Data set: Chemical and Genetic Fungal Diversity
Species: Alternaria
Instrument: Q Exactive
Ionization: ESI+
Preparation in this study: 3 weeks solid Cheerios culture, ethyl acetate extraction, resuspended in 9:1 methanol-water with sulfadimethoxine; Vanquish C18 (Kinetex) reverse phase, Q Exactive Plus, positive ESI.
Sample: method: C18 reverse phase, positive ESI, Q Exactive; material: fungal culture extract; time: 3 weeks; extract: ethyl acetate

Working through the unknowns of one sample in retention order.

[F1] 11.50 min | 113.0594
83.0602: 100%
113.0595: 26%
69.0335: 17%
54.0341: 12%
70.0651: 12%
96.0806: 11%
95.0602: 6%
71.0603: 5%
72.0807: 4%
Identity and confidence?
Small ions: 83.0602 C4H7N2+, 69.0335 C4H5O+, 54.0341 C3H4N+.

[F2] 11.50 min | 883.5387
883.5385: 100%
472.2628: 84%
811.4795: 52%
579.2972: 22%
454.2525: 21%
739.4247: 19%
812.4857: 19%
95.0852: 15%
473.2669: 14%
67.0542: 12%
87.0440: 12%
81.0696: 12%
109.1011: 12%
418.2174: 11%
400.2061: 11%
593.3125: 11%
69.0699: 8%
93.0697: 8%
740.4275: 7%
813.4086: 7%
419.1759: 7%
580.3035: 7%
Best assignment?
Small ions: 109.1011 C8H13+, 95.0852 C7H11+, 93.0697 C7H9+, 87.0440 C4H7O2+, 81.0696 C6H9+, 69.0699 C5H9+, 67.0542 C5H7+.

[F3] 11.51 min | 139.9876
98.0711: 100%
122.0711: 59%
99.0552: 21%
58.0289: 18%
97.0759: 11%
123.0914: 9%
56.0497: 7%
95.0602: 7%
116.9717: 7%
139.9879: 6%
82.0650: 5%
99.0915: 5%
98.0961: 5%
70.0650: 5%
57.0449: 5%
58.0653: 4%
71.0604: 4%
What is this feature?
Unknown.

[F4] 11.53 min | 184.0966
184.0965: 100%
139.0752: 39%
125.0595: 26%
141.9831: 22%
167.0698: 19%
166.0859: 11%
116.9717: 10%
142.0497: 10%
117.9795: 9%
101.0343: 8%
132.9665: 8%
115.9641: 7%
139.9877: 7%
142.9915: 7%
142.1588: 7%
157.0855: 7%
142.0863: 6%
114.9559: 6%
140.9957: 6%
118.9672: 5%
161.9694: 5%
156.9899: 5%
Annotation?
Composition C9H14NO3+; not identified further.

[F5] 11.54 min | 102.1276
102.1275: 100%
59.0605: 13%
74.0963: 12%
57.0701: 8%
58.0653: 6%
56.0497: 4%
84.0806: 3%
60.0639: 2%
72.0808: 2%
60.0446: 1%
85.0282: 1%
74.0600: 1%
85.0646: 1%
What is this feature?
Composition C6H16N+; not identified further. Class: Organonitrogen compounds.
Peak formulas, by exact mass: 57.0701: C4H9+ (C2H7N lost); 58.0653: C3H8N+ (C3H8 lost); 72.0808: C4H10N+ (C2H6 lost); 74.0963: C4H12N+ (C2H4 lost); 102.1275: C6H16N+ precursor

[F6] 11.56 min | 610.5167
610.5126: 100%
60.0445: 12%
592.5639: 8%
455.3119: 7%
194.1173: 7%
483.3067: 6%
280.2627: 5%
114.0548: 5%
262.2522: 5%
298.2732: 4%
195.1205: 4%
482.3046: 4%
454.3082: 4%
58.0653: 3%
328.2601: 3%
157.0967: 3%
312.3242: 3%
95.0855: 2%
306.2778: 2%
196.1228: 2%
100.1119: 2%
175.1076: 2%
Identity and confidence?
Likely formula C38H69NO3 ([M+Na]+, ion C38H69NNaO3+). This ion alone may not settle the call.
Peak formulas, by exact mass: 58.0653: C3H8N+; 60.0445: C2H6NO+; 95.0855: C7H11+; 100.1119: C6H14N+; 114.0548: C5H8NO2+; 194.1173: C11H16NO2+; 262.2522: C18H32N+; 280.2627: C18H34NO+; 298.2732: C18H36NO2+; 306.2778: C20H36NO+; 328.2601: C20H35NNaO+; 610.5126: C38H69NNaO3+ precursor

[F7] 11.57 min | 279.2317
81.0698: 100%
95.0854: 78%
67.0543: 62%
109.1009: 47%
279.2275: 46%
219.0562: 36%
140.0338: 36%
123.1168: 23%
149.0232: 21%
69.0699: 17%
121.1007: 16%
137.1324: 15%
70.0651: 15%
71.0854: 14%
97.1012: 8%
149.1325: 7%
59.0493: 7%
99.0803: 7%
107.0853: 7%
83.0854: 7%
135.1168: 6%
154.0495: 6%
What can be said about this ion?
Small ions: 149.1325 C11H17+, 137.1324 C10H17+, 135.1168 C10H15+, 123.1168 C9H15+, 121.1007 C9H13+, 109.1009 C8H13+, 107.0853 C8H11+, 99.0803 C6H11O+, 97.1012 C7H13+, 95.0854 C7H11+, 83.0854 C6H11+, 81.0698 C6H9+, 71.0854 C5H11+, 70.0651 C4H8N+, 69.0699 C5H9+, 67.0543 C5H7+, 59.0493 C3H7O+. Commonly read as 70.0651 (proline immonium), though other structures fit.

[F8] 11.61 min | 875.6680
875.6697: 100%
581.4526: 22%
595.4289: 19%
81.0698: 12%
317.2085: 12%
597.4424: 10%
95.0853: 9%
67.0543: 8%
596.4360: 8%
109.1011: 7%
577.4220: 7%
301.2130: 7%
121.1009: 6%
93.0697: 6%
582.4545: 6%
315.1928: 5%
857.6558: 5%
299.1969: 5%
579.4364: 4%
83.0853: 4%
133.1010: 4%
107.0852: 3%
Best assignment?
Neutral losses: H2O to 857.6558. Small ions: 133.1010 C10H13+, 121.1009 C9H13+, 109.1011 C8H13+, 107.0852 C8H11+, 95.0853 C7H11+, 93.0697 C7H9+, 83.0853 C6H11+, 81.0698 C6H9+, 67.0543 C5H7+.

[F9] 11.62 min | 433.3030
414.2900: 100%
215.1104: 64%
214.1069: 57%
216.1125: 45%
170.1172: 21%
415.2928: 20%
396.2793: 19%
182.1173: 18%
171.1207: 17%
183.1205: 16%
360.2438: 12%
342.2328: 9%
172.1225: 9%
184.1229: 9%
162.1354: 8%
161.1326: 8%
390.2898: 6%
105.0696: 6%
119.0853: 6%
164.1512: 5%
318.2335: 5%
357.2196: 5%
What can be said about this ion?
Small ions: 170.1172 C9H16NO2+, 161.1326 C12H17+, 119.0853 C9H11+, 105.0696 C8H9+.

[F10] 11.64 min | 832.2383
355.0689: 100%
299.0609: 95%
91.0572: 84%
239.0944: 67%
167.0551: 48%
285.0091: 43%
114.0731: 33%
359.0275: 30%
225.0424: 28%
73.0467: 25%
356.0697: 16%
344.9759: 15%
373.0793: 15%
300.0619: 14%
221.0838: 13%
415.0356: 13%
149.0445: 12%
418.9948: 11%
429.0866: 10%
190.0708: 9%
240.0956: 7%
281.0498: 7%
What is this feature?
Likely siloxane background ion.

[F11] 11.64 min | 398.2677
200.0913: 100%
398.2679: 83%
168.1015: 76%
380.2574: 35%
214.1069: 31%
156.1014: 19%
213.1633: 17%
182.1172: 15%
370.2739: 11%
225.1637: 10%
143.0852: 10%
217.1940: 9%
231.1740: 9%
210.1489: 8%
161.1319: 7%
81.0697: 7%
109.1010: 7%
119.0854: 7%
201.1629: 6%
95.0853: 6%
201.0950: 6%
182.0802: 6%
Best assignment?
Ion formula probably C25H36NO3+.
Peak formulas, by exact mass: 81.0697: C6H9+; 95.0853: C7H11+; 109.1010: C8H13+; 119.0854: C9H11+; 143.0852: C11H11+; 156.1014: C8H14NO2+; 161.1319: C12H17+; 168.1015: C9H14NO2+; 182.0802: C9H12NO3+; 182.1172: C10H16NO2+; 201.1629: C15H21+; 210.1489: C12H20NO2+; 213.1633: C16H21+; 217.1940: C16H25+; 225.1637: C17H21+; 231.1740: C16H23O+; 370.2739: C24H36NO2+ (CO lost); 380.2574: C25H34NO2+ (H2O lost); 398.2679: C25H36NO3+ precursor
Candidates, with the chance of each: CC1CC(C)C2C(C=CC(C3(C)OC3C)C2C(=O)C2=C(O)C(C(C)C)N(C)C2=O)C1 as [M+H-H2O]+ 14%; CC=C(C)C1C(C)=CC2C=CCC(C)C2C1C(O)=C1C(=O)C(C(C)C)N(C)C1=O as [M+H]+ (in silico) 4%; other 82%

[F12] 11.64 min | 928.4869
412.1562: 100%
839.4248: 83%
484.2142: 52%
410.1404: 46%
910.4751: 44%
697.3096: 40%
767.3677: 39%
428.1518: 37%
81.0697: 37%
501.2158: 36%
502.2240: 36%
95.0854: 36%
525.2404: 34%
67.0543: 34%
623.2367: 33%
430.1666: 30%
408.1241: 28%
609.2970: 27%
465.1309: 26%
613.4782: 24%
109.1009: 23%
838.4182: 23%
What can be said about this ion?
Ion formula probably C46H74NO18+. This scan alone may not settle the call.
Peak formulas, by exact mass: 67.0543: C5H7+; 81.0697: C6H9+; 95.0854: C7H11+; 109.1009: C8H13+; 408.1241: C16H24O12+•; 410.1404: C16H26O12+•; 465.1309: C29H21O6+; 501.2158: C20H37O14+; 525.2404: C22H39NO13+•; 609.2970: C24H49O17+; 767.3677: C35H59O18+; 838.4182: C42H64NO16+ (C4H10O2 lost); 910.4751: C46H72NO17+ (H2O lost)

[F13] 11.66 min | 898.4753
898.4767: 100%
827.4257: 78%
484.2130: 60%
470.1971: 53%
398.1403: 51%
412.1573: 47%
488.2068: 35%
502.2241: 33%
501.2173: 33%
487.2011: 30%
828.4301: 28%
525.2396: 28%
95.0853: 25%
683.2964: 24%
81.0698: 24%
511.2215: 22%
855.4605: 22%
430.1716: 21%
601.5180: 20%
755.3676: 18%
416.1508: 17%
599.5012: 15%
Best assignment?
Small ions: 95.0853 C7H11+, 81.0698 C6H9+.

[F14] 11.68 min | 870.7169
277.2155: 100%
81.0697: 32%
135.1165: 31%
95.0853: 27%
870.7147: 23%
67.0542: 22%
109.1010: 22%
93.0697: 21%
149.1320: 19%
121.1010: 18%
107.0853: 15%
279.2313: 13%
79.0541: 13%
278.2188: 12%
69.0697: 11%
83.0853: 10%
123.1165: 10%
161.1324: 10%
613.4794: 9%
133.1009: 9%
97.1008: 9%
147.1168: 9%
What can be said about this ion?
Small ions: 161.1324 C12H17+, 149.1320 C11H17+, 147.1168 C11H15+, 135.1165 C10H15+, 133.1009 C10H13+, 123.1165 C9H15+, 121.1010 C9H13+, 109.1010 C8H13+, 107.0853 C8H11+, 97.1008 C7H13+, 95.0853 C7H11+, 93.0697 C7H9+, 83.0853 C6H11+, 81.0697 C6H9+, 79.0541 C6H7+, 69.0697 C5H9+, 67.0542 C5H7+.

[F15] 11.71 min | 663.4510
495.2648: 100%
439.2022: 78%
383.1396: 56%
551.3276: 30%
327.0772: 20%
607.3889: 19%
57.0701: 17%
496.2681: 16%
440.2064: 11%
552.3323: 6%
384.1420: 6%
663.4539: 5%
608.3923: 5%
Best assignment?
[M+H]+ of C42H63O4P; best candidate, uncertain: Tris(2,4-di-tert-butylphenyl)phosphate, CC(C)(C)c1ccc(OP(=O)(Oc2ccc(C(C)(C)C)cc2C(C)(C)C)Oc2ccc(C(C)(C)C)cc2C(C)(C)C)c(C(C)(C)C)c1. Class: Organic phosphoric acids and derivatives.
Peak formulas, by exact mass: 57.0701: C4H9+; 327.0772: C18H16O4P+; 383.1396: C22H24O4P+; 439.2022: C26H32O4P+; 495.2648: C30H40O4P+; 551.3276: C34H48O4P+; 607.3889: C38H56O4P+ (C4H8 lost); 663.4539: C42H64O4P+ precursor
Candidates for C42H63O4P [M+H]+, with the chance of each: Tris(2,4-di-tert-butylphenyl)phosphate, CC(C)(C)c1ccc(OP(=O)(Oc2ccc(C(C)(C)C)cc2C(C)(C)C)Oc2ccc(C(C)(C)C)cc2C(C)(C)C)c(C(C)(C)C)c1 65%; other 35%

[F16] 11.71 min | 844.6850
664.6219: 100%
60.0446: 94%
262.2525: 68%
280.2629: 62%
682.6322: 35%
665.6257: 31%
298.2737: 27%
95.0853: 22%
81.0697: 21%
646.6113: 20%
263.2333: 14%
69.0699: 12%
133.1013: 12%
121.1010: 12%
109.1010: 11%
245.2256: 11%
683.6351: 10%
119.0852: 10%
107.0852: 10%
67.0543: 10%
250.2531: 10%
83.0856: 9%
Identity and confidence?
Tentatively the lipid HexCer 42:1;O4 (C48H93NO10, [M+H]+).
Peak formulas, by exact mass: 60.0446: C2H6NO+; 67.0543: C5H7+; 69.0699: C5H9+; 81.0697: C6H9+; 83.0856: C6H11+; 95.0853: C7H11+; 107.0852: C8H11+; 109.1010: C8H13+; 119.0852: C9H11+; 121.1010: C9H13+; 133.1013: C10H13+; 245.2256: C18H29+; 250.2531: C17H32N+; 262.2525: C18H32N+; 280.2629: C18H34NO+; 298.2737: C18H36NO2+; 646.6113: C42H80NO3+; 664.6219: C42H82NO4+; 682.6322: C42H84NO5+

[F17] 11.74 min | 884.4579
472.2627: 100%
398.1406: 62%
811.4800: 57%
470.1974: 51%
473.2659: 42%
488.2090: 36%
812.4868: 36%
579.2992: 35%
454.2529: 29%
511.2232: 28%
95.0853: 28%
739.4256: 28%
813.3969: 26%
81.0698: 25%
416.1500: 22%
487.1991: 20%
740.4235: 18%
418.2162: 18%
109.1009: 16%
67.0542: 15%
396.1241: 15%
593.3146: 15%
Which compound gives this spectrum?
Small ions: 109.1009 C8H13+, 95.0853 C7H11+, 81.0698 C6H9+, 67.0542 C5H7+.

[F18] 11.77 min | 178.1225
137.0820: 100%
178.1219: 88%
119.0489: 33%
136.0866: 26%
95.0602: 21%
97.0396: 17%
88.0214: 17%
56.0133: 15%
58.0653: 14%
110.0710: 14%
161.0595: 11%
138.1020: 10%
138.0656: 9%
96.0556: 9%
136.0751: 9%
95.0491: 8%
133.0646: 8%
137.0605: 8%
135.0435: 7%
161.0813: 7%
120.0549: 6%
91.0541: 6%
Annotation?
Ion formula probably C11H16NO+.

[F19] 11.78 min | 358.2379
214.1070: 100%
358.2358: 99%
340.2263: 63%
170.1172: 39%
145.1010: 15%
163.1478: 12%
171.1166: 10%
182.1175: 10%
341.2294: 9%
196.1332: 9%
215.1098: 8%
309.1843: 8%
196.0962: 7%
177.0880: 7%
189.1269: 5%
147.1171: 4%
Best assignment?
Neutral losses: H2O to 340.2263. Small ions: 171.1166 C13H15+, 170.1172 C9H16NO2+, 163.1478 C12H19+, 145.1010 C11H13+.

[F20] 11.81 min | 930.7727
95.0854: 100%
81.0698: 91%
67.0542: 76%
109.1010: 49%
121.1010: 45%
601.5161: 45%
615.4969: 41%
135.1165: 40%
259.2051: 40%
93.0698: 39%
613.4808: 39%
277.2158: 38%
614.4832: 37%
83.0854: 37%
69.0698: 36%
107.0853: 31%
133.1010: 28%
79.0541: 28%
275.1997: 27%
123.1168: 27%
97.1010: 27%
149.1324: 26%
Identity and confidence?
Likely formula C57H100O8 ([M+NH4]+, ion C57H104NO8+).
Peak formulas, by exact mass: 67.0542: C5H7+; 69.0698: C5H9+; 79.0541: C6H7+; 81.0698: C6H9+; 83.0854: C6H11+; 93.0698: C7H9+; 95.0854: C7H11+; 97.1010: C7H13+; 107.0853: C8H11+; 109.1010: C8H13+; 121.1010: C9H13+; 123.1168: C9H15+; 133.1010: C10H13+; 135.1165: C10H15+; 149.1324: C11H17+; 259.2051: C18H27O+; 275.1997: C18H27O2+; 277.2158: C18H29O2+; 601.5161: C39H69O4+; 613.4808: C39H65O5+; 615.4969: C39H67O5+

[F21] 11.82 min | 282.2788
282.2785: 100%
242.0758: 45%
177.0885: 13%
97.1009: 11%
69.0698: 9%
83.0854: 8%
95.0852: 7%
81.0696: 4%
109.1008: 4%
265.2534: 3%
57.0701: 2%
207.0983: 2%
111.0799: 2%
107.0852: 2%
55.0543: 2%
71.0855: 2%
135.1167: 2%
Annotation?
Composition C18H36NO+; not identified further.

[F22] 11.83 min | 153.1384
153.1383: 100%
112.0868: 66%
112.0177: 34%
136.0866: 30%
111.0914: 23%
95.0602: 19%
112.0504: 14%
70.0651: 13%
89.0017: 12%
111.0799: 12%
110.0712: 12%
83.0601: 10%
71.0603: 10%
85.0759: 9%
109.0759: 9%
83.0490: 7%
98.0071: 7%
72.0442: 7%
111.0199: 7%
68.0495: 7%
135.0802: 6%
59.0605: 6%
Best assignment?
Composition C9H17N2+; not identified further. This ion alone may not settle the call.
